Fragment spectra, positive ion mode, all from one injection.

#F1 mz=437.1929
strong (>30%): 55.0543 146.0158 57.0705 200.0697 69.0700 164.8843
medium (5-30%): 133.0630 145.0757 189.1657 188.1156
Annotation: Tentative composition C24H30NaO6+. Another ion of the same compound would help confirm this. (p = 0.85). Elutes at 12.4 min.
Fragment ions: 55.0543 = C4H7+; 57.0705 = C4H9+; 69.0700 = C5H9+; 133.0630 = C7H10NaO+

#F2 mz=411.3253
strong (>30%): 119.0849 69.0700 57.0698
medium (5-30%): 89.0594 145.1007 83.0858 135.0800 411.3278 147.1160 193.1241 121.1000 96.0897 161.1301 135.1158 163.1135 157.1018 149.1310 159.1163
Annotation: Ion C28H43O2+, likely [M+H]+ of C28H42O2; structure open. (p = 0.74). Elutes at 12.5 min.
Fragment ions: 57.0698 = C4H9+; 69.0700 = C5H9+; 83.0858 = C6H11+; 119.0849 = C9H11+; 135.0800 = C9H11O+; 135.1158 = C10H15+; 145.1007 = C11H13+; 147.1160 = C11H15+; 157.1018 = C12H13+; 159.1163 = C12H15+; 411.3278 = C28H43O2+ (precursor)

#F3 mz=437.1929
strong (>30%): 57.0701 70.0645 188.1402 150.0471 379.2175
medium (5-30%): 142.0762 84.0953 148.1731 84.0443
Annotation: By mass alone: 84.0443 C4H6NO+, 57.0701 C4H9+. Elutes at 12.5 min.

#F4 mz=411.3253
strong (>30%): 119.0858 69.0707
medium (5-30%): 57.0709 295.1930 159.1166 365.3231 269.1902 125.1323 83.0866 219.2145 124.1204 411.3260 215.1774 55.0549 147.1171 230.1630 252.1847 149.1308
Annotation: Ion C28H43O2+, likely [M+H]+ of C28H42O2; structure open. (p = 0.74). Elutes at 12.5 min.
Possible structures for C28H42O2 [M+H]+ (probability): 2,6-ditert-butyl-4-(3,5-ditert-butyl-4-hydroxyphenyl)phenol, CC(C)(C)c1cc(-c2cc(C(C)(C)C)c(O)c(C(C)(C)C)c2)cc(C(C)(C)C)c1O 10%; 2,4-ditert-butyl-6-(3,5-ditert-butyl-2-hydroxyphenyl)phenol, CC(C)(C)c1cc(-c2cc(C(C)(C)C)cc(C(C)(C)C)c2O)c(O)c(C(C)(C)C)c1 3%; none of these 87%
Fragment ions: 55.0549 = C4H7+; 69.0707 = C5H9+; 119.0858 = C9H11+; 125.1323 = C9H17+; 147.1171 = C11H15+; 159.1166 = C12H15+; 269.1902 = C19H25O+; 411.3260 = C28H43O2+ (precursor)

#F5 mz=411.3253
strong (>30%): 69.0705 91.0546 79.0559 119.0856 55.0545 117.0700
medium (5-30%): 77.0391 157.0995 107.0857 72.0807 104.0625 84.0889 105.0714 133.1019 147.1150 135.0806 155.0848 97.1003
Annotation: Tentative composition C28H43O2+. (p = 0.59). Elutes at 12.5 min.
Fragment ions: 55.0545 = C4H7+; 69.0705 = C5H9+; 77.0391 = C6H5+; 91.0546 = C7H7+; 97.1003 = C7H13+; 104.0625 = C8H8+•; 107.0857 = C8H11+; 117.0700 = C9H9+; 119.0856 = C9H11+; 133.1019 = C10H13+; 135.0806 = C9H11O+; 155.0848 = C12H11+

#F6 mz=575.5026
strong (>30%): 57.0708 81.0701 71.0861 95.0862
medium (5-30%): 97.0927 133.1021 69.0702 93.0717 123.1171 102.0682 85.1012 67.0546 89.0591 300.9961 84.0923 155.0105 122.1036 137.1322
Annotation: Tentative composition C37H67O4+. Class: Glycerolipids. (p = 0.56). Elutes at 12.6 min.
Fragment ions: 67.0546 = C5H7+; 69.0702 = C5H9+; 71.0861 = C5H11+; 81.0701 = C6H9+; 85.1012 = C6H13+; 95.0862 = C7H11+; 123.1171 = C9H15+; 137.1322 = C10H17+

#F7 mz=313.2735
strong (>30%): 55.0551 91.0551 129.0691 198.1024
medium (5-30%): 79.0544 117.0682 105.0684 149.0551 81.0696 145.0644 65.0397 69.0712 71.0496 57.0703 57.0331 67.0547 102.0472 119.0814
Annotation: Tentative composition C19H37O3+. Elutes at 12.6 min.

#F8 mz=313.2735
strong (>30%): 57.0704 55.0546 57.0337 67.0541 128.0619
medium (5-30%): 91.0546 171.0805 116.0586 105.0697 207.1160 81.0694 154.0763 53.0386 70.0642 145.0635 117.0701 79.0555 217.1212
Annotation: By mass alone: 105.0697 C8H9+, 91.0546 C7H7+, 81.0694 C6H9+, 67.0541 C5H7+, 57.0337 C3H5O+, 55.0546 C4H7+, 53.0386 C4H5+. Possible markers: 91.0546 (benzyl or tropylium). Elutes at 12.6 min.

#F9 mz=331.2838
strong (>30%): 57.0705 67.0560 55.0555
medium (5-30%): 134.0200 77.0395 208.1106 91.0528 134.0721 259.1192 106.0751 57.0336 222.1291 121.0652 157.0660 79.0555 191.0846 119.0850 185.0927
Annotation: Tentative composition C19H39O4+. Elutes at 12.6 min.

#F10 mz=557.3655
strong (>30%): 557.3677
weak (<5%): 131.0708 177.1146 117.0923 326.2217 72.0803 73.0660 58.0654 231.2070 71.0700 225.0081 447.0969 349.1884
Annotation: Tentative composition C28H54NaO9+. Another ion of the same compound would help confirm this. Elutes at 12.7 min.

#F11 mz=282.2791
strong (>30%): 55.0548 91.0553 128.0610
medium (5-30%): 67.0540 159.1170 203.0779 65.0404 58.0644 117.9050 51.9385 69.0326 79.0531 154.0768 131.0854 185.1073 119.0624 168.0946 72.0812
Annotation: The ion is C18H36NO+. This scan alone may not settle the call. Elutes at 12.7 min.

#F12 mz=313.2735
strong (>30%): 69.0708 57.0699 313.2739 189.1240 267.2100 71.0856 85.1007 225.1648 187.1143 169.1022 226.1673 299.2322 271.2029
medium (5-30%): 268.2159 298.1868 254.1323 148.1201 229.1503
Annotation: Tentative composition C19H37O3+. Much of the strong signal is not assigned to this ion. Elutes at 12.7 min.

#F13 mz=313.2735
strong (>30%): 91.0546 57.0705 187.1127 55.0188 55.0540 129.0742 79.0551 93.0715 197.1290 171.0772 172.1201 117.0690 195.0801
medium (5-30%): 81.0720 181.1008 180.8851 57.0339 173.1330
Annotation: Tentative composition C19H37O3+. Much of the strong signal is not assigned to this ion. Elutes at 12.7 min.

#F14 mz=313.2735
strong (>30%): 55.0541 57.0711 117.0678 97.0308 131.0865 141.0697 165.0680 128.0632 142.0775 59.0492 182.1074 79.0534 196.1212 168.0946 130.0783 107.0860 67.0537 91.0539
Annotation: Tentative composition C19H37O3+. Elutes at 12.7 min.

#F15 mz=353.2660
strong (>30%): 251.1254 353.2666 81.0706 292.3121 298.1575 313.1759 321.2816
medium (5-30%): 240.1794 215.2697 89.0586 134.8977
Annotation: The ion is C19H38NaO4+. Another ion of the same compound would help confirm this. Much of the strong signal is not assigned to this ion. Elutes at 12.7 min.

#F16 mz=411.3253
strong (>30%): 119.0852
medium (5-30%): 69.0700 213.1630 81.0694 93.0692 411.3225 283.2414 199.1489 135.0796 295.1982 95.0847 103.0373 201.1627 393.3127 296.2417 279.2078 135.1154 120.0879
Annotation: Tentative composition C28H43O2+. (p = 0.84). Elutes at 12.7 min.
Fragment ions: 69.0700 = C5H9+; 81.0694 = C6H9+; 93.0692 = C7H9+; 95.0847 = C7H11+; 119.0852 = C9H11+; 135.0796 = C9H11O+; 201.1627 = C15H21+; 213.1630 = C16H21+; 283.2414 = C21H31+; 411.3225 = C28H43O2+ (precursor)

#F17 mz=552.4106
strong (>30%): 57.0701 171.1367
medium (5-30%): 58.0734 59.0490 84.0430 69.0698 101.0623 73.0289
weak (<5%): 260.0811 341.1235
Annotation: By mass alone: 69.0698 C5H9+, 59.0490 C3H7O+, 57.0701 C4H9+. Elutes at 12.7 min.

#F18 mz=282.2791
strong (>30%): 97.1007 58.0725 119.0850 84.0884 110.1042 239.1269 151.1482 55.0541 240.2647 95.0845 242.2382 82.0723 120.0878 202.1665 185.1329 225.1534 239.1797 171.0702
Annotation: The ion is C18H36NO+. This scan alone may not settle the call. Much of the strong signal is not assigned to this ion. Elutes at 12.7 min.

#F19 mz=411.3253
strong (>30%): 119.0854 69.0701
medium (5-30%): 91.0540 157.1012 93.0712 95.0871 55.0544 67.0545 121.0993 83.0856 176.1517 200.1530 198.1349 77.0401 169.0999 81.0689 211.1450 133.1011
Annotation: Ion C28H43O2+, likely [M+H]+ of C28H42O2; structure open. (p = 0.76). Elutes at 12.7 min.
Fragment ions: 55.0544 = C4H7+; 67.0545 = C5H7+; 69.0701 = C5H9+; 81.0689 = C6H9+; 83.0856 = C6H11+; 91.0540 = C7H7+; 119.0854 = C9H11+; 133.1011 = C10H13+; 157.1012 = C12H13+

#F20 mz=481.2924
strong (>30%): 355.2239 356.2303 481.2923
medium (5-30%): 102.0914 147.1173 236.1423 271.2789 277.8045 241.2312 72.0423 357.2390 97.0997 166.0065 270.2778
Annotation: Tentative composition C28H42NaO5+. This scan alone may not settle the call. Elutes at 12.7 min.

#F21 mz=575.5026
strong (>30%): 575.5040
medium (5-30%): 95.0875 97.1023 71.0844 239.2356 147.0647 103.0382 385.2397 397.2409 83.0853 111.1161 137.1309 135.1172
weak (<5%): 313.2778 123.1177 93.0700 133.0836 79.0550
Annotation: The ion is C37H67O4+. Elutes at 12.8 min.

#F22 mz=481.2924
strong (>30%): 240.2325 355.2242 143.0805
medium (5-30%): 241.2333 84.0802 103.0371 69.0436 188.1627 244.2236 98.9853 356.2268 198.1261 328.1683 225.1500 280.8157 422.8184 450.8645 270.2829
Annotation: By mass alone: 84.0802 C5H10N+. Possible markers: 84.0802 (lysine or pipecolate immonium). Elutes at 12.8 min.

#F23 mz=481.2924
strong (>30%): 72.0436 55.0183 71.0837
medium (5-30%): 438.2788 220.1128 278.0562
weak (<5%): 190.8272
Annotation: Tentative composition C28H42NaO5+. This scan alone may not settle the call. Much of the strong signal is not assigned to this ion. Elutes at 12.8 min.

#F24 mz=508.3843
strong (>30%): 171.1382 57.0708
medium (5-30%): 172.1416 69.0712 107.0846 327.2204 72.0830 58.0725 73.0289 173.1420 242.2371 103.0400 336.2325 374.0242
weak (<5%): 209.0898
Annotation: Ion C26H54NO8+, likely [M+NH4]+ of C26H50O8; structure open. This scan alone may not settle the call. (p = 0.87). Elutes at 12.9 min.
Possible structures for C26H50O8 [M+NH4]+ (probability): CCCCC(CC)C(=O)OCCOCCOCCOCCOCCOC(=O)C(CC)CCCC 44%; CCCCCCCC(=O)OCCOCCOCCOCCOCCOC(=O)C(CC)CCCC 6%; none of these 50%
Fragment ions: 73.0289 = C3H5O2+; 107.0846 = C8H11+; 171.1382 = C10H19O2+

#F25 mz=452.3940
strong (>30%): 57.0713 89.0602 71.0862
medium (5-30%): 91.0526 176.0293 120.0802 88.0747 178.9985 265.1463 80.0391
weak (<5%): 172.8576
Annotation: The ion is C24H54NO6+. This scan alone may not settle the call. Elutes at 12.9 min.

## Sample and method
Source: Tolypocladium inflatum
Mass spectrometer: 6545 Q-TOF LC/MS
Study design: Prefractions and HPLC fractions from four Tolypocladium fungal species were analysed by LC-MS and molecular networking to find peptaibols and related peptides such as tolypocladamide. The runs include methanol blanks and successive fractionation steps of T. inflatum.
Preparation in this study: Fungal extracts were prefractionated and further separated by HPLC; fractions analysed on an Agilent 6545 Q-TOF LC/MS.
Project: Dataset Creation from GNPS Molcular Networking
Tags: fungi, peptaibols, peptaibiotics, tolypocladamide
